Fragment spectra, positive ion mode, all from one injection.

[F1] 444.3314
57.0703:49[C4H9+ (piece *C(C)(C)C)] 60.0560:100 89.0597:79 90.9765:38 93.0700:6[C7H9+] 121.0647:63[C8H9O+] 133.0858:57 147.0804:10[C10H11O+] 158.9640:18 165.0910:55[C10H13O2+] 177.1122:9 209.1172:18[C12H17O3+] 226.9511:16 233.1899:19[C16H25O+ (piece *CCOc1ccc(C(C)(C)CC(C)(C)C)cc1)] 277.2151:19 315.1798:91[C16H27O6+ (piece *c1ccc(OCCOCCOCCOCCOCCO)cc1)] 316.1835:8 427.3061:21[C24H43O6+ loss of NH3]
Interpretation: Likely CC(C)(C)CC(C)(C)c1ccc(OCCOCCOCCOCCOCCO)cc1 (C24H42O6, [M+NH4]+). Elutes at 8.3 min.
Candidates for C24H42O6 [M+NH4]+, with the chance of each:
75% CC(C)(C)CC(C)(C)c1ccc(OCCOCCOCCOCCOCCO)cc1
25% other

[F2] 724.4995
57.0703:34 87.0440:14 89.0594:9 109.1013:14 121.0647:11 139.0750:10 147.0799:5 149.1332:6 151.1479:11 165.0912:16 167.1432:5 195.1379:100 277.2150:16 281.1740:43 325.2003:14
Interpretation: Formula candidates: C40H70NO10+, score 0.77. Under C40H70NO10+: assigned ions: 325.2003 C18H29O5+, 281.1740 C16H25O4+, 277.2150 C18H29O2+, 195.1379 C12H19O2+, 167.1432 C11H19O+, 165.0912 C10H13O2+, 151.1479 C11H19+, 149.1332 C11H17+, 147.0799 C10H11O+, 139.0750 C8H11O2+, 121.0647 C8H9O+, 109.1013 C8H13+, 87.0440 C4H7O2+, 57.0703 C4H9+. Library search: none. Elutes at 8.3 min.

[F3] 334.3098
55.0547:4[C4H7+] 57.0703:8[C4H9+] 62.9821:4 67.0545:7[C5H7+] 69.0702:3[C5H9+] 72.0809:3[C4H10N+] 74.0968:1[C4H12N+] 81.0336:2[C5H5O+] 81.0699:8[C6H9+] 83.0860:2[C6H11+] 90.9766:4 93.0698:1[C7H9+] 95.0855:9[C7H11+] 97.1011:3[C7H13+] 98.0599:2[C5H8NO+] 109.1008:3[C8H13+] 123.1166:3[C9H15+] 129.9876:17 135.1164:1[C10H15+] 184.8886:1 197.9749:1 334.3100:100[C22H40NO+ (precursor)]
Interpretation: The ion is C22H40NO+. Elutes at 8.3 min.

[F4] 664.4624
57.0703:66[C4H9+] 87.0441:15[C4H7O2+] 89.0597:100[C4H9O2+] 90.9769:5 121.0645:16[C8H9O+] 133.0859:62[C6H13O3+] 147.0801:22[C10H11O+] 158.9644:5 177.1116:26[C8H17O4+] 226.9517:5 233.1897:24[C16H25O+] 277.2155:31[C18H29O2+] 447.3550:5 601.4382:4 608.8481:4 659.6326:4
Interpretation: [M+NH4]+ of C34H62O11; best candidate, uncertain: Oxtoxynol-10, CC(C)(C)CC(C)(C)c1ccc(OCCOCCOCCOCCOCCOCCOCCOCCOCCOCCO)cc1. Elutes at 8.3 min.
Candidates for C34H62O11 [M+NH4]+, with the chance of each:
54% Oxtoxynol-10, CC(C)(C)CC(C)(C)c1ccc(OCCOCCOCCOCCOCCOCCOCCOCCOCCOCCO)cc1
7% CCCCCCCCc1ccc(OCCOCCOCCOCCOCCOCCOCCOCCOCCOCCO)cc1
39% other

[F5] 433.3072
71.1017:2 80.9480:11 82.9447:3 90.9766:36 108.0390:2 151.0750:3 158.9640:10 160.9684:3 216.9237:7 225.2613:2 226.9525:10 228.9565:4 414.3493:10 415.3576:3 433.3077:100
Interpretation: Ion formula probably C28H42NaO2+. This ion alone may not settle the call. Elutes at 8.4 min.

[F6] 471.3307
57.0703:27[C4H9+] 60.0560:12 89.0597:52 90.0549:100 90.9765:11 121.0648:32[C8H9O+] 133.0861:31 147.0801:5[C10H11O+] 158.9639:6 165.0911:22[C10H13O2+] 233.1904:9[C16H25O+] 270.2058:16 277.2155:12[C18H29O2+] 359.2070:5[C18H31O7+]
Interpretation: The ion is C26H47O7+. A better scan would help confirm this. Elutes at 8.4 min.

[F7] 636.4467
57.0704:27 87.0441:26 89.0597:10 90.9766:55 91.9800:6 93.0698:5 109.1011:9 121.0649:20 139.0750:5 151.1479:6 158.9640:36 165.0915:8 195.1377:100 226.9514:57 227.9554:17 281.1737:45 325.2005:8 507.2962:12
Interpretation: By mass alone: 165.0915 C10H13O2+, 151.1479 C11H19+, 121.0649 C8H9O+, 109.1011 C8H13+, 93.0698 C7H9+, 89.0597 C4H9O2+, 87.0441 C4H7O2+, 57.0704 C4H9+. No formula scored well. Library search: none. Elutes at 8.4 min.

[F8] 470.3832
57.0703:6[C4H9+] 89.0598:11 90.0549:100[C3H8NO2+] 90.9766:9 121.0643:6[C8H9O+] 129.9875:20 133.0860:6 165.0906:6[C10H13O2+] 197.9752:5 265.9622:8 270.2059:24[C15H28NO3+]
Interpretation: Ion formula probably C27H52NO5+. Elutes at 8.4 min.

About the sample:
Source: Homo sapiens
Acquired on: Q Exactive
Method: C18 RP UHPLC positive, Q Exactive
Treatment: stored in buffer
Material: stool
Title: Neurogerm Core buffer-stored samples.
